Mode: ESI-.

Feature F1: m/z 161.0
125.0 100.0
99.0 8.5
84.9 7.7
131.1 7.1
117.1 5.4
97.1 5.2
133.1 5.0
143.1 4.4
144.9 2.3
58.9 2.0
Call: Best ion formula, uncertain: C6H3Cl2O-. May be an in-source fragment. Eluted at 2 s. Collision energy 35.

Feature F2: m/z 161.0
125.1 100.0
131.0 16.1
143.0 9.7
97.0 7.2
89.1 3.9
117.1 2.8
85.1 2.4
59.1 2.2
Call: Best ion formula, uncertain: C6H3Cl2O-. May be an in-source fragment. Eluted at 5 s. Collision energy 35.

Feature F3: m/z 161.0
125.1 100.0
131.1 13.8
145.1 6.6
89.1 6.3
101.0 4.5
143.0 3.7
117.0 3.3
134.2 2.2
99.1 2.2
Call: Best ion formula, uncertain: C6H3Cl2O-. May be an in-source fragment. Eluted at 7 s. Collision energy 35.

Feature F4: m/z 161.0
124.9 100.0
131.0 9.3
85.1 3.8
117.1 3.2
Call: Best ion formula, uncertain: C6H3Cl2O-. May be an in-source fragment. Eluted at 9 s. Collision energy 35.

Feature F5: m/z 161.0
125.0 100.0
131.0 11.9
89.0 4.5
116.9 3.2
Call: Likely inorganic or metal-containing ion. (p = 0.80). Eluted at 11 s. Collision energy 35.

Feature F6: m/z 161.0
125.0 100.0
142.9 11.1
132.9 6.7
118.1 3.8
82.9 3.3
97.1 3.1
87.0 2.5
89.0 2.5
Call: Best ion formula, uncertain: C6H3Cl2O-. May be an in-source fragment. Eluted at 12 s. Collision energy 35.

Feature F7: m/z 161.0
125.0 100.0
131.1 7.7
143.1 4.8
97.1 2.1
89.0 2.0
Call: Best ion formula, uncertain: C6H3Cl2O-. May be an in-source fragment. Eluted at 14 s. Collision energy 35.

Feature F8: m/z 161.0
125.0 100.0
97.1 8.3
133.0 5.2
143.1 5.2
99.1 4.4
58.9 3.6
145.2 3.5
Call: Best ion formula, uncertain: C6H3Cl2O-. May be an in-source fragment. Eluted at 16 s. Collision energy 35.

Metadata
Listed for the study as a whole: Jatropha curcas, blank sample
Instrument: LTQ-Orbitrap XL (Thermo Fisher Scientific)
Run details: dev stage: stage 1 (female flower-buds); isolate: KDRI2022_SE15_JC0001; tissue: fruit; organism: Jatropha curcas
Data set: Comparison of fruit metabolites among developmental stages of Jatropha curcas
